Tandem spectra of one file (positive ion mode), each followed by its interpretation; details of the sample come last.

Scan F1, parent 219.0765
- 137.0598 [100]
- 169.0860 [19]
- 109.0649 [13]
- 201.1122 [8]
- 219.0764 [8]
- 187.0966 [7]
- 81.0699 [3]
Fragments with one fitting formula: 169.0860 C9H13O3+, 137.0598 C8H9O2+, 109.0649 C7H9O+. Elutes at 12.5 min.

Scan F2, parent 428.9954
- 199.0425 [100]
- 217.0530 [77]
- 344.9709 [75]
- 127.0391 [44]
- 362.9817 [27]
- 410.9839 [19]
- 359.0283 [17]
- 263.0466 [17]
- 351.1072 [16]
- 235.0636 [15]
Fragments with one fitting formula: 127.0391 C6H7O3+. Elutes at 12.6 min.

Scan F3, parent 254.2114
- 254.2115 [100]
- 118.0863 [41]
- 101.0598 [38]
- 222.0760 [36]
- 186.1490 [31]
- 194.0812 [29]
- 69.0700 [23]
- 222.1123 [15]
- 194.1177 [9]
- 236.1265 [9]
Composition C15H28NO2+; not identified further. Elutes at 12.6 min.

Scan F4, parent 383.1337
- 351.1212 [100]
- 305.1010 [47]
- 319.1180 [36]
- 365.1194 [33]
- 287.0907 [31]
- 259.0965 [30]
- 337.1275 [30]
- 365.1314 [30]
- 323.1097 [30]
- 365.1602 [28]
Likely formula C18H22O9 ([M+H]+, ion C18H23O9+). (p = 0.81). Elutes at 12.7 min.
Peak assignments: 259.0965: C15H15O4+ (loss of C3H8O5); 287.0907: C16H15O5+ (loss of C2H8O4); 319.1180: C17H19O6+ (loss of CH2O2 + H2O); 337.1275: C17H21O7+ (loss of CH2O2)

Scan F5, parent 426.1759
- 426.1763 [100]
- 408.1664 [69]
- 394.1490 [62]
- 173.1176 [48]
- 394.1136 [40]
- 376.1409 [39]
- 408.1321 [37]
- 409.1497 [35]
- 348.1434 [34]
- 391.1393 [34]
Best ion formula, uncertain: C20H28NO9+. (p = 0.82). Elutes at 12.8 min.
Peak assignments: 173.1176: C9H17O3+; 391.1393: C20H23O8+ (loss of H2O + NH3); 394.1490: C19H24NO8+ (loss of CH4O); 408.1664: C20H26NO8+ (loss of H2O); 409.1497: C20H25O9+ (loss of NH3); 426.1763: C20H28NO9+ (precursor)

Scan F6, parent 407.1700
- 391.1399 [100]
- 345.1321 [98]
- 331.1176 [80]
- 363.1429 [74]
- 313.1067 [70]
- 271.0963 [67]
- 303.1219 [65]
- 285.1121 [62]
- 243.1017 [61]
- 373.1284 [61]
Likely formula C21H26O8 ([M+H]+, ion C21H27O8+). (p = 0.83). Elutes at 12.8 min.
Peak assignments: 243.1017: C15H15O3+ (loss of C6H12O5); 271.0963: C16H15O4+ (loss of C5H12O4); 285.1121: C17H17O4+ (loss of C4H10O4); 313.1067: C18H17O5+ (loss of C3H10O3); 331.1176: C18H19O6+ (loss of C3H8O2); 373.1284: C20H21O7+ (loss of CH6O); 391.1399: C20H23O8+ (loss of CH4)

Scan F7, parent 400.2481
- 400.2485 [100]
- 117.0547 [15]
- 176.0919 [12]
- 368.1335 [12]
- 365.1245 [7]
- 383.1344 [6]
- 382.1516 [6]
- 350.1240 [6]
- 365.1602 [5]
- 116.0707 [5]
Fragments with one fitting formula: 117.0547 C5H9O3+, 116.0707 C5H10NO2+. Elutes at 12.9 min.

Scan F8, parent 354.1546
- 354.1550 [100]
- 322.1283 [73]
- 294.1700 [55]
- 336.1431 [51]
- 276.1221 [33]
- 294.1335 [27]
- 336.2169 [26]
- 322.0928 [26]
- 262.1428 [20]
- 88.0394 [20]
Likely formula C17H23NO7 ([M+H]+, ion C17H24NO7+). (p = 0.82). Elutes at 12.9 min.
Peak assignments: 88.0394: C3H6NO2+; 294.1335: C15H20NO5+ (loss of C2H4O2); 322.1283: C16H20NO6+ (loss of CH4O); 354.1550: C17H24NO7+ (precursor)

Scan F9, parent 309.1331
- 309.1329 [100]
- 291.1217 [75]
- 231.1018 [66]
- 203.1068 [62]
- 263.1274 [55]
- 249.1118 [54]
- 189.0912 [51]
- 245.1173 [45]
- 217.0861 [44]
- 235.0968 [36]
Likely formula C16H20O6 ([M+H]+, ion C16H21O6+). (p = 0.79). Elutes at 12.9 min.
Peak assignments: 189.0912: C12H13O2+ (loss of C4H8O4); 203.1068: C13H15O2+ (loss of C3H6O4); 217.0861: C13H13O3+ (loss of C3H8O3); 231.1018: C14H15O3+ (loss of C2H6O3); 235.0968: C13H15O4+ (loss of C3H6O2); 245.1173: C15H17O3+ (loss of CH2O2 + H2O); 249.1118: C14H17O4+ (loss of C2H4O2); 263.1274: C15H19O4+ (loss of CH2O2); 309.1329: C16H21O6+ (precursor)

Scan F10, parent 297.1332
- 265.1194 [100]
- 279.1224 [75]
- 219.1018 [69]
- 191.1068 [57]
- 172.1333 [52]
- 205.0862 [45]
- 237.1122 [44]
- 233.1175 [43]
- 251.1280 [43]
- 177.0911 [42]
Likely formula C15H20O6 ([M+H]+, ion C15H21O6+). (p = 0.90). Elutes at 12.9 min.
Peak assignments: 177.0911: C11H13O2+ (loss of C4H8O4); 191.1068: C12H15O2+ (loss of C3H6O4); 205.0862: C12H13O3+ (loss of C3H8O3); 219.1018: C13H15O3+ (loss of C2H6O3); 233.1175: C14H17O3+ (loss of CH2O2 + H2O); 237.1122: C13H17O4+ (loss of C2H4O2); 251.1280: C14H19O4+ (loss of CH2O2); 279.1224: C15H19O5+ (loss of H2O)

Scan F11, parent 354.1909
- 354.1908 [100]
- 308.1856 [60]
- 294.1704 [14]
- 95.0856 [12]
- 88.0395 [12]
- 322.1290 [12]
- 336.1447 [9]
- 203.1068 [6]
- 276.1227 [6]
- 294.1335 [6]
Likely formula C18H27NO6 ([M+H]+, ion C18H28NO6+). (p = 0.90). Elutes at 13.0 min.
Peak assignments: 88.0395: C3H6NO2+; 95.0856: C7H11+; 203.1068: C13H15O2+ (loss of C5H13NO4); 276.1227: C15H18NO4+ (loss of C3H10O2); 294.1335: C15H20NO5+ (loss of C3H8O); 294.1704: C16H24NO4+ (loss of C2H4O2); 308.1856: C17H26NO4+ (loss of CH2O2); 354.1908: C18H28NO6+ (precursor)

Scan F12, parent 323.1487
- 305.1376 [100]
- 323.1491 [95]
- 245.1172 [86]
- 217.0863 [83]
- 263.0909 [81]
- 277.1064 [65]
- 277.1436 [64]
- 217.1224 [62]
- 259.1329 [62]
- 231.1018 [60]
Likely formula C17H22O6 ([M+H]+, ion C17H23O6+). (p = 0.85). Elutes at 13.0 min.
Peak assignments: 217.0863: C13H13O3+ (loss of C4H10O3); 217.1224: C14H17O2+ (loss of C3H6O4); 231.1018: C14H15O3+ (loss of C3H8O3); 245.1172: C15H17O3+ (loss of C2H6O3); 259.1329: C16H19O3+ (loss of CH2O2 + H2O); 263.0909: C14H15O5+ (loss of C3H8O); 277.1064: C15H17O5+ (loss of C2H6O); 277.1436: C16H21O4+ (loss of CH2O2); 323.1491: C17H23O6+ (precursor)

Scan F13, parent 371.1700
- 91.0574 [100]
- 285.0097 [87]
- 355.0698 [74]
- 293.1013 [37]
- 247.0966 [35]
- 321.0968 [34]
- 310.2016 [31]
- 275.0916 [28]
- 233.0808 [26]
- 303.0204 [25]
Composition C18H27O8+; not identified further. This ion alone may not settle the call. Elutes at 13.0 min.

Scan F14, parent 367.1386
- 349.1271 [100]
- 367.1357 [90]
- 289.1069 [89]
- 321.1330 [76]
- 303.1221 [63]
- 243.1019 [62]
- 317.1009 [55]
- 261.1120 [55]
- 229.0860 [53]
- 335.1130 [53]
Mass differences fit H2O to 349.1271, CH4O to 335.1130, CH2O2 to 321.1330, CH2O2 + H2O to 303.1221. Elutes at 13.0 min.

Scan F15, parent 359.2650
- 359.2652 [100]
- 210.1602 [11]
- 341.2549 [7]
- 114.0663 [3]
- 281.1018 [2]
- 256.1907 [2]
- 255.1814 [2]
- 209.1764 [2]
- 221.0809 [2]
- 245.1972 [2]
Candidate ion formulas, none certain: C17H35N4O4+ (score 0.86, explains 67%). The first would be C17H34N4O4 as [M+H]+. Under C17H35N4O4+: main product ions: 341.2549 C17H33N4O3+, 256.1907 C14H26NO3+, 255.1814 C12H23N4O2+, 245.1972 C11H25N4O2+, 210.1602 C11H20N3O+, 209.1764 C11H21N4+, 114.0663 C4H8N3O+. Mass differences fit H2O to 341.2549. Elutes at 13.1 min.

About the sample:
Source given for the study: environmental samples
Study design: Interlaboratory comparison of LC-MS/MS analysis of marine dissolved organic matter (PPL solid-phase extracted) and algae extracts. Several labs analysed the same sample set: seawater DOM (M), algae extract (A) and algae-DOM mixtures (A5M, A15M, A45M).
Extract: PPL solid-phase extraction
Method: laboratory 24
Material: algae extract 45% in marine DOM
Dataset: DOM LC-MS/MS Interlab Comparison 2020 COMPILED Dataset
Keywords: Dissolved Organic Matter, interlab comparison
